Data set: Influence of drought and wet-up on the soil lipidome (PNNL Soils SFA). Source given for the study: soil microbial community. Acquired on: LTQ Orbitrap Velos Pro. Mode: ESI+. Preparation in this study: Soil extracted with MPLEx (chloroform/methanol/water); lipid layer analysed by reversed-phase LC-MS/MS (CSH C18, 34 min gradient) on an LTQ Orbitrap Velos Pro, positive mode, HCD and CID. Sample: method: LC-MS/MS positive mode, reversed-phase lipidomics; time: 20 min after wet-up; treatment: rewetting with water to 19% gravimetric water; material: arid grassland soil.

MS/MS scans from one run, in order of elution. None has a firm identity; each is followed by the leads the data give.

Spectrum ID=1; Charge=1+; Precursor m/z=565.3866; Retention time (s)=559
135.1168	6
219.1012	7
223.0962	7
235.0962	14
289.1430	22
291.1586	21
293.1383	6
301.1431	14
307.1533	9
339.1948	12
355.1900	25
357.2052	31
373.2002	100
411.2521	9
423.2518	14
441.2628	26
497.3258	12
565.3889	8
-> Ion formula probably C36H53O5+.
Annotated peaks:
  135.1168: C10H15+
  219.1012: C13H15O3+
  223.0962: C12H15O4+
  235.0962: C13H15O4+
  289.1430: C17H21O4+
  291.1586: C17H23O4+
  293.1383: C16H21O5+
  301.1431: C18H21O4+
  307.1533: C17H23O5+
  339.1948: C22H27O3+
  355.1900: C22H27O4+
  357.2052: C22H29O4+
  373.2002: C22H29O5+
  411.2521: C26H35O4+
  423.2518: C27H35O4+
  441.2628: C27H37O5+
  497.3258: C31H45O5+
  565.3889: C36H53O5+ precursor

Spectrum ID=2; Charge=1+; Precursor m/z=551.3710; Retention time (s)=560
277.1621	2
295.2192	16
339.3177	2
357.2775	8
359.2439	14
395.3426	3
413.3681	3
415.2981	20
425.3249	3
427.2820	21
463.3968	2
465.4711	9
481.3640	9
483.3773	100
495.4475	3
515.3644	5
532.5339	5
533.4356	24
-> Ion formula probably C35H51O5+. This scan alone may not settle the call. Much of the strong signal is not assigned to this ion.

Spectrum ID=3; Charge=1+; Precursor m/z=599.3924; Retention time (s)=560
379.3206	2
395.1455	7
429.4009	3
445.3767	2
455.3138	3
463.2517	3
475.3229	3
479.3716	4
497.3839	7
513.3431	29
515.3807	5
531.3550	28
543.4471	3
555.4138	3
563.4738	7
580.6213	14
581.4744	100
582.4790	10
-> Ion formula probably C36H55O7+. This scan alone may not settle the call. Much of the strong signal is not assigned to this ion.

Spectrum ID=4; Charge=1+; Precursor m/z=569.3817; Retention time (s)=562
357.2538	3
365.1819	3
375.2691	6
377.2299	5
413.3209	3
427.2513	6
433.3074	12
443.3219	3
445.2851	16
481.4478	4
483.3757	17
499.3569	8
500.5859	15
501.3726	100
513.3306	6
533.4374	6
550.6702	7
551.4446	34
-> Ion formula C35H53O6+; adduct and structure open. This scan alone may not settle the call.

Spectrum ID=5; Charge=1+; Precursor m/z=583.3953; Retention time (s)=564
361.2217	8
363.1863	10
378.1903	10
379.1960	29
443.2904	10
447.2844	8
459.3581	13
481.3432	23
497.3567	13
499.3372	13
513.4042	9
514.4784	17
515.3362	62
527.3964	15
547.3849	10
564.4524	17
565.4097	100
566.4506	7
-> Ion formula probably C36H55O6+. This scan alone may not settle the call. Much of the strong signal is not assigned to this ion.

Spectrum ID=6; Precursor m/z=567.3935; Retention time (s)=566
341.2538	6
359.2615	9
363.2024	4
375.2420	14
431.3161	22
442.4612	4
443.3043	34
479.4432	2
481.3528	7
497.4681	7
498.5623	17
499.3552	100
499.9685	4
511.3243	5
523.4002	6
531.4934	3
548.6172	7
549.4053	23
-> Ion formula probably C36H53O5+. What was isolated is the M+2 isotope of that ion.

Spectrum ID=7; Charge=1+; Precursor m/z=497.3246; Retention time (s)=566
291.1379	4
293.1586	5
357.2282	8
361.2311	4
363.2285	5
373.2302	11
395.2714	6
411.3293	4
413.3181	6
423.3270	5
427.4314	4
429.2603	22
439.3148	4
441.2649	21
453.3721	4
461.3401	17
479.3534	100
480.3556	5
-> Ion formula C31H45O5+; adduct and structure open. This scan alone may not settle the call. Much of the strong signal is not assigned to this ion.

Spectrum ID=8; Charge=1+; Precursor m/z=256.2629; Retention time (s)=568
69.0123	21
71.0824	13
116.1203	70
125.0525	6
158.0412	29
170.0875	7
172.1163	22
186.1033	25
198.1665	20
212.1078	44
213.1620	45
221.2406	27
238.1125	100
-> Ion formula probably C16H34NO+. This scan alone may not settle the call. Much of the strong signal is not assigned to this ion.

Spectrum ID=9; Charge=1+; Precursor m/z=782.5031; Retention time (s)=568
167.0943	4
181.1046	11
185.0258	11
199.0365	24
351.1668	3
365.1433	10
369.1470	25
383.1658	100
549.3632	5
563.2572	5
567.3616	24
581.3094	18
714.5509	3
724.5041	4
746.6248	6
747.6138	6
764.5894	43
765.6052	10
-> Ion formula probably C42H72NO12+.
Annotated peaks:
  365.1433: C15H25O10+
  369.1470: C25H21O3+
  383.1658: C29H21N+•
  549.3632: C28H53O10+

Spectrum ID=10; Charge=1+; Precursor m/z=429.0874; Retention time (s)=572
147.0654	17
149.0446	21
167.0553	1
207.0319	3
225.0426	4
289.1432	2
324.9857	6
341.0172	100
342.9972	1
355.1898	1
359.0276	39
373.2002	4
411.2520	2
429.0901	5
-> Reads as siloxane background ion.

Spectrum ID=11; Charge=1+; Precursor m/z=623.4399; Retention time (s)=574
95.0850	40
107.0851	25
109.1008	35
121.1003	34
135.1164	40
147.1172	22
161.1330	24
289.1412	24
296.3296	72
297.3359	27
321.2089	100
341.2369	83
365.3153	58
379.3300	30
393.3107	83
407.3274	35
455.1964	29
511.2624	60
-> Ion formula probably C38H59N2O5+. This scan alone may not settle the call.
Annotated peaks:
  95.0850: C7H11+
  107.0851: C8H11+
  109.1008: C8H13+
  121.1003: C9H13+
  135.1164: C10H15+
  147.1172: C11H15+
  296.3296: C20H42N+
  321.2089: C22H27NO+•
  365.3153: C22H41N2O2+
  379.3300: C23H43N2O2+
  393.3107: C23H41N2O3+

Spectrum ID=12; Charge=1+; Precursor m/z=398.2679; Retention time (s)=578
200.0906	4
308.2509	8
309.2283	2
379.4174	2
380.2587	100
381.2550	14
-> Ion formula probably C25H36NO3+.
Annotated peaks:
  380.2587: C25H34NO2+
Ranked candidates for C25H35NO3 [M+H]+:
  CC(C)CCOc1ccc2cccc(C(O)C3CC4CCN3CC4CCO)c2c1 (in silico) 6%
  CCC1CN2CCC1CC2C(O)c1cccc2ccc(OCCC(C)CO)cc12 (in silico) 3%
  CCC1CN2CCC1CC2C(O)c1cccc2ccc(OCCC(C)(C)O)cc12 (in silico) 3%
  none of these 88%

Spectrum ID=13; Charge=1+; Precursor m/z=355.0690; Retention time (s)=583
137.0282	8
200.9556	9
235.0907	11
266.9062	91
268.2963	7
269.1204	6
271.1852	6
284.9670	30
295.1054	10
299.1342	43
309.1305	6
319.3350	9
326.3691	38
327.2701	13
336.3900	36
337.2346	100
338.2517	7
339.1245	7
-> Reads as siloxane background ion. This scan alone may not settle the call.

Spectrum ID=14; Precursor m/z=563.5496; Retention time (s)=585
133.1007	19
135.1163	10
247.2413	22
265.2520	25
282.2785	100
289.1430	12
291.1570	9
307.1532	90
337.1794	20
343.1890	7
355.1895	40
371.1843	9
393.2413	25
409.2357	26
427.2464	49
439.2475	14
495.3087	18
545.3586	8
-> Ion formula C36H71N2O2+; adduct and structure open. This scan alone may not settle the call. Much of the strong signal is not assigned to this ion.

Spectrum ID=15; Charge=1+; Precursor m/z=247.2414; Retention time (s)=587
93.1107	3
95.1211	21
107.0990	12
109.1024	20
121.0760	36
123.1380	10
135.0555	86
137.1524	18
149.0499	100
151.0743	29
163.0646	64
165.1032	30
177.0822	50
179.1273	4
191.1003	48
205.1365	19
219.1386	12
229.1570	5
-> Ion formula C18H31+; adduct and structure open. This scan alone may not settle the call. Much of the strong signal is not assigned to this ion.

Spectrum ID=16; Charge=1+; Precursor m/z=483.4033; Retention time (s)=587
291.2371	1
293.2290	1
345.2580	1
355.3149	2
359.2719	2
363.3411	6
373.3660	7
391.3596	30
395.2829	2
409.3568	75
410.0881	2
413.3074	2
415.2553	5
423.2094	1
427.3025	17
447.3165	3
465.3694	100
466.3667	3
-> Ion formula probably C29H55O5+. This scan alone may not settle the call. Much of the strong signal is not assigned to this ion.

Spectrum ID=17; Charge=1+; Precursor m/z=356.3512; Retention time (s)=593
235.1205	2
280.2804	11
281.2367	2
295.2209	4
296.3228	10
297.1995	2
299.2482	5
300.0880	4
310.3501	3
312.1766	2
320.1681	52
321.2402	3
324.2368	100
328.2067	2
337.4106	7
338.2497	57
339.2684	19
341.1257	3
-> Ion formula probably C22H46NO2+.

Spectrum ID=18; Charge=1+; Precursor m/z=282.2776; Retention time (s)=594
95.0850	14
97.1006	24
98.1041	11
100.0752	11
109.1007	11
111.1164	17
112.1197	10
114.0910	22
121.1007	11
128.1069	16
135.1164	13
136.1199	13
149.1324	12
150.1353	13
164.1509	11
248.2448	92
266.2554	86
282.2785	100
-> Ion formula C18H36NO+; adduct and structure open.

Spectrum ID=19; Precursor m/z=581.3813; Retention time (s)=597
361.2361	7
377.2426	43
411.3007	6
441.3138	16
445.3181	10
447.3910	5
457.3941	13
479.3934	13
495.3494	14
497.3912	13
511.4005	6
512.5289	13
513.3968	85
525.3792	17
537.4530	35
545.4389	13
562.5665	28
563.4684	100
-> Ion formula probably C36H53O6+. This scan alone may not settle the call. Much of the strong signal is not assigned to this ion.

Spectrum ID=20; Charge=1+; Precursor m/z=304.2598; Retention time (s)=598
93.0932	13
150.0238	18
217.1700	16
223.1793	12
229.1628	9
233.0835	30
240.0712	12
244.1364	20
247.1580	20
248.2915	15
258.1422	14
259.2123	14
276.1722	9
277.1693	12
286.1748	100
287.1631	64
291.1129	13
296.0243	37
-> Ion formula probably C18H35NNaO+. This ion alone may not settle the call. Much of the strong signal is not assigned to this ion.

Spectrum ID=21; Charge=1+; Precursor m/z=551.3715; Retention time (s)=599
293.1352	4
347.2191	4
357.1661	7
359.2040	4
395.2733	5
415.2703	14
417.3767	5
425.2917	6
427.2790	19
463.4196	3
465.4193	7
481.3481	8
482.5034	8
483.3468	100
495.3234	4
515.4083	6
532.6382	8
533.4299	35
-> Ion formula probably C35H51O5+. This scan alone may not settle the call.
Annotated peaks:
  483.3468: C31H47O4+

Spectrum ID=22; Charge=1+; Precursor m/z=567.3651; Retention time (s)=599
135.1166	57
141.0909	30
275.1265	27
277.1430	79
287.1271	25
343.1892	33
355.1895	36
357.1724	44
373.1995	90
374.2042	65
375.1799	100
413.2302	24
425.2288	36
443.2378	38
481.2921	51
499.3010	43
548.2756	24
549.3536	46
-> Ion formula probably C35H51O6+.
Annotated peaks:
  135.1166: C10H15+
  141.0909: C8H13O2+
  275.1265: C16H19O4+
  277.1430: C16H21O4+
  287.1271: C17H19O4+
  343.1892: C21H27O4+
  355.1895: C22H27O4+
  373.1995: C22H29O5+
  375.1799: C21H27O6+
  413.2302: C25H33O5+
  481.2921: C30H41O5+
  549.3536: C35H49O5+

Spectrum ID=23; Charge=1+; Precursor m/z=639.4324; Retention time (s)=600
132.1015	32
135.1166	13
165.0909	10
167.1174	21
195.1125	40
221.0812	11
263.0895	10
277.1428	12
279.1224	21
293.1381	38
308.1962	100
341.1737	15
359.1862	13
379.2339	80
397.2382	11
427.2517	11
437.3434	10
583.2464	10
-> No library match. Formula: undetermined. Low-mass fragments fit 167.1174 C9H15N2O+, 165.0909 C10H13O2+, 135.1166 C10H15+, 132.1015 C6H14NO2+.

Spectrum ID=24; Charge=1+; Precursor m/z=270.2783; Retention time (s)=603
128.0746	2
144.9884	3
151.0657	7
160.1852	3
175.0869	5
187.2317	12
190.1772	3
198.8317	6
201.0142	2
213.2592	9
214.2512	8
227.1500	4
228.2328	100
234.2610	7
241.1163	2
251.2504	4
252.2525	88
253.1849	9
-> Ion formula probably C17H36NO+.

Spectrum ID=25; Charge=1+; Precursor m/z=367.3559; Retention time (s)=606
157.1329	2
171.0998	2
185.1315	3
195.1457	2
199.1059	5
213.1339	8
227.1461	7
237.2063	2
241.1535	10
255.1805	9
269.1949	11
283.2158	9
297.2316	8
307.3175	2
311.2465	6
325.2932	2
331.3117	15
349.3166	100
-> Ion formula probably C24H47O2+. Much of the strong signal is not assigned to this ion.
